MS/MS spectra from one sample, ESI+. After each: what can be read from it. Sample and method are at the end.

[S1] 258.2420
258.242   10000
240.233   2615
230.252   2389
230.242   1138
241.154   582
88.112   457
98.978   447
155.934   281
Best ion formula, uncertain: C15H32NO2+. RT = 1.3 min

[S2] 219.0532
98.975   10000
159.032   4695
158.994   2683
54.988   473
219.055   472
Reads as metal adduct ion. Estimated probability 0.60. RT = 1.1 min

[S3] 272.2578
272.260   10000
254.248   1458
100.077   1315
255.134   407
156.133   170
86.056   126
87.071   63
Best ion formula, uncertain: C16H34NO2+. Estimated probability 0.80. RT = 0.9 min.
Peaks: m/z 272.260 C16H34NO2+ precursor; m/z 254.248 C16H32NO+ (loss of H2O); m/z 100.077 C5H10NO+

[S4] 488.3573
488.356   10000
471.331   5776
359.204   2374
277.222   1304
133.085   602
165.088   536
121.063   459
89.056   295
[M+NH4]+ of C26H46O7; a weak lead is CC(C)(C)CC(C)(C)c1ccc(OCCOCCOCCOCCOCCOCCO)cc1 or something close to it. Class: Benzene and substituted derivatives. Estimated probability 0.53. RT = 1.1 min.
Peaks: m/z 488.356 C26H50NO7+ precursor; m/z 471.331 C26H47O7+ (loss of NH3); m/z 359.204 C18H31O7+
Chance of each structure for C26H46O7 [M+NH4]+: CC(C)(C)CC(C)(C)c1ccc(OCCOCCOCCOCCOCCOCCO)cc1 (0.46); not listed (0.54)

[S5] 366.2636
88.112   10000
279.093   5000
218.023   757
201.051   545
Best ion formula, uncertain: C21H36NO4+. This scan alone may not settle the call. Estimated probability 0.82. RT = 1.1 min.
Peaks: m/z 88.112 C5H14N+

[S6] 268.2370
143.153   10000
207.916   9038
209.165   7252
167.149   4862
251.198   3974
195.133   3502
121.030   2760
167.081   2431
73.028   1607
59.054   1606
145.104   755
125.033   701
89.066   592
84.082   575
Neutral losses: C3H9N to 209.165. By mass alone: 143.153 C8H19N2+. No formula scored well. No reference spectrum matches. RT = 0.9 min

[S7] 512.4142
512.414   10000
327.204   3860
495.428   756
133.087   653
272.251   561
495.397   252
C26H58NO8+; most likely C26H54O8 as [M+NH4]+. No structure assigned. Class: Organooxygen compounds. Estimated probability 0.86. RT = 1.1 min.
Peaks: m/z 512.414 C26H58NO8+ precursor; m/z 327.204 C14H31O8+; m/z 133.087 C6H13O3+
Chance of each structure for C26H54O8 [M+NH4]+: Dodecylheptaglycol, CCCCCCCCCCCCOCCOCCOCCOCCOCCOCCOCCO (0.15); CCCCCCCC(CCCC)OCCOCCOCCOCCOCCOCCOCCO (0.04); not listed (0.81)

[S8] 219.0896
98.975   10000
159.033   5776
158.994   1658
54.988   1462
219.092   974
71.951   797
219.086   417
Reads as metal adduct ion. Estimated probability 0.71. RT = 1.3 min

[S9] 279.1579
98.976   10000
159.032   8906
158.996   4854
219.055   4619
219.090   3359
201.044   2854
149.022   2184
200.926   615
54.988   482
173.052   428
Reads as calcium adduct ion (CaC10H27N2O4+). Estimated probability 0.73. RT = 1.0 min

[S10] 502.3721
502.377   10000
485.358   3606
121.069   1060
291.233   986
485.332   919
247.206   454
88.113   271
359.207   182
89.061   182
Best ion formula, uncertain: C27H52NO7+. This scan alone may not settle the call. RT = 1.4 min

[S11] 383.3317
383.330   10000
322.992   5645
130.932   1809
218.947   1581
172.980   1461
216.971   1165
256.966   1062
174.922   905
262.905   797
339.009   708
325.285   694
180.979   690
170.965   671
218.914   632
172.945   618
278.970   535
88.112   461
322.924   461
By mass alone: 88.112 C5H14N+. No formula scored well. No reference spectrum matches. RT = 1.2 min

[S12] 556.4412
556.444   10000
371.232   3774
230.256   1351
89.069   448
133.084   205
Best ion formula, uncertain: C28H62NO9+. This scan alone may not settle the call. RT = 1.0 min

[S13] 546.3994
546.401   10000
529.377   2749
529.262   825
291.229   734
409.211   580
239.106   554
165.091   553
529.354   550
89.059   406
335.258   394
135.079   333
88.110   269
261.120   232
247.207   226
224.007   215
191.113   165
C29H56NO8+; most likely C29H52O8 as [M+NH4]+. No structure assigned. This scan alone may not settle the call. Estimated probability 0.90. RT = 1.4 min.
Peaks: m/z 546.401 C29H56NO8+ precursor; m/z 529.377 C29H53O8+ (loss of NH3); m/z 247.207 C17H27O+; m/z 239.106 C16H15O2+; m/z 165.091 C10H13O2+
Chance of each structure for C29H52O8 [M+NH4]+: CCCCCCCCCc1ccc(OCCOCCOCCOCCOCCOCCOCCO)cc1 (0.28); CCCCCCC(C)(C)c1ccc(OCCOCCOCCOCCOCCOCCOCCO)cc1 (0.21); CC(C)CCCCCCc1ccc(OCCOCCOCCOCCOCCOCCOCCO)cc1 (0.03); not listed (0.48)

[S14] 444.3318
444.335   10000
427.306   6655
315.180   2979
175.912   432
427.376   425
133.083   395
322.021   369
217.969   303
[M+NH4]+ of C24H42O6; a weak lead is CC(C)(C)CC(C)(C)c1ccc(OCCOCCOCCOCCOCCO)cc1 or something close to it. Class: Benzene and substituted derivatives. Estimated probability 0.52. RT = 1.1 min.
Peaks: m/z 444.335 C24H46NO6+ precursor; m/z 427.306 C24H43O6+ (loss of NH3); m/z 315.180 C16H27O6+
Chance of each structure for C24H42O6 [M+NH4]+: CC(C)(C)CC(C)(C)c1ccc(OCCOCCOCCOCCOCCO)cc1 (0.44); not listed (0.56)

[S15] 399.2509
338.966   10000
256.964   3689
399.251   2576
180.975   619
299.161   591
Best ion formula, uncertain: C18H40O7P+. Much of the strong signal is not assigned to this ion. RT = 1.3 min

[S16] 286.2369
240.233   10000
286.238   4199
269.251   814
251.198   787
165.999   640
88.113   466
C16H32NO3+; most likely C16H31NO3 as [M+H]+. No structure assigned. Estimated probability 0.88. RT = 1.5 min.
Peaks: m/z 286.238 C16H32NO3+ precursor; m/z 240.233 C15H30NO+ (loss of CH2O2); m/z 88.113 C5H14N+
Chance of each structure for C16H31NO3 [M+H]+: CCCCCCCCCCCN1CC(O)CC1C(=O)O (0.42); 5-oxo-5-(undecylamino)pentanoic acid, CCCCCCCCCCCNC(=O)CCCC(=O)O (0.05); 14-(dimethylamino)-14-oxotetradecanoic acid, CN(C)C(=O)CCCCCCCCCCCCC(=O)O (0.05); not listed (0.48)

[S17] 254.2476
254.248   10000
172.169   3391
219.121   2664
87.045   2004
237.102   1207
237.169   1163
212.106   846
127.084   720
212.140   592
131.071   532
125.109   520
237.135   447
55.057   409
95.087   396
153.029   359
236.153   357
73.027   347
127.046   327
Best ion formula, uncertain: C16H32NO+. RT = 1.4 min

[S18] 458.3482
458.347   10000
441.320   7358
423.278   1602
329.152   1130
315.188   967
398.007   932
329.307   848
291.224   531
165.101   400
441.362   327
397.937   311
C25H48NO6+; most likely C25H44O6 as [M+NH4]+. No structure assigned. This scan alone may not settle the call. Estimated probability 0.72. RT = 1.5 min.
Peaks: m/z 458.347 C25H48NO6+ precursor; m/z 441.320 C25H45O6+ (loss of NH3); m/z 329.307 C20H41O3+
Chance of each structure for C25H44O6 [M+NH4]+: CCCCCCC(C)(C)c1ccc(OCCOCCOCCOCCOCCO)cc1 (0.36); CCCCCCCCCc1ccc(OCCOCCOCCOCCOCCO)cc1 (0.04); CCC(C)CCC(CC)c1ccc(OCCOCCOCCOCCOCCO)cc1 (0.03); CCCCCC(C)(CC)c1ccc(OCCOCCOCCOCCOCCO)cc1 (0.03); not listed (0.54)

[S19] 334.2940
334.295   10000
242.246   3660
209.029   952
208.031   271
Best ion formula, uncertain: C18H40NO4+. Estimated probability 0.54. RT = 0.8 min.
Peaks: m/z 334.295 C18H40NO4+ precursor; m/z 242.246 C15H32NO+ (loss of C3H8O3)
Chance of each structure for C18H36O4 [M+NH4]+: 9,10-Dihydroxystearic acid, CCCCCCCCC(O)C(O)CCCCCCCC(=O)O (0.30); not listed (0.70)

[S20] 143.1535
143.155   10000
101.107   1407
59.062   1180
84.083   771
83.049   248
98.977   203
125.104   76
C8H19N2+; most likely C8H18N2 as [M+H]+. No structure assigned. RT = 0.8 min

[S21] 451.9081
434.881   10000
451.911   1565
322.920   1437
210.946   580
Reads as inorganic or metal-containing ion. Estimated probability 0.80. RT = 0.8 min

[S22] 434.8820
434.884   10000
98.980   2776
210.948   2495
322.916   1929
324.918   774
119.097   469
Reads as inorganic or metal-containing ion. Estimated probability 0.80. RT = 0.8 min

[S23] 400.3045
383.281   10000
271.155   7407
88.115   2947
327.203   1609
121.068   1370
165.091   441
[M+NH4]+ of C22H38O5; a weak lead is Triton X-45(n=4), CC(C)(C)CC(C)(C)c1ccc(OCCOCCOCCOCCO)cc1 or something close to it. Class: Benzene and substituted derivatives. Estimated probability 0.52. RT = 1.2 min.
Peaks: m/z 383.281 C22H39O5+ (loss of NH3); m/z 271.155 C14H23O5+; m/z 165.091 C10H13O2+
Chance of each structure for C22H38O5 [M+NH4]+: Triton X-45(n=4), CC(C)(C)CC(C)(C)c1ccc(OCCOCCOCCOCCO)cc1 (0.38); not listed (0.62)

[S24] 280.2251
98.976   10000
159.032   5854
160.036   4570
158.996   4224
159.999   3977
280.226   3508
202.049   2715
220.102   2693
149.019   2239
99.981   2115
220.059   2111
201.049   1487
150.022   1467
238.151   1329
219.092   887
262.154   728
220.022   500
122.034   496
Best ion formula, uncertain: C15H31NNaO2+. This ion alone may not settle the call. Much of the strong signal is not assigned to this ion. RT = 1.3 min

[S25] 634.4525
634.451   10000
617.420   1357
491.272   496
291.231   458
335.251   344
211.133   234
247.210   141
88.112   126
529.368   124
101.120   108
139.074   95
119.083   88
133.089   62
Best ion formula, uncertain: C33H64NO10+. This scan alone may not settle the call. RT = 1.3 min

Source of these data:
Method: QTOF positive mode
Material: lipid standards
Run type: standard
Project: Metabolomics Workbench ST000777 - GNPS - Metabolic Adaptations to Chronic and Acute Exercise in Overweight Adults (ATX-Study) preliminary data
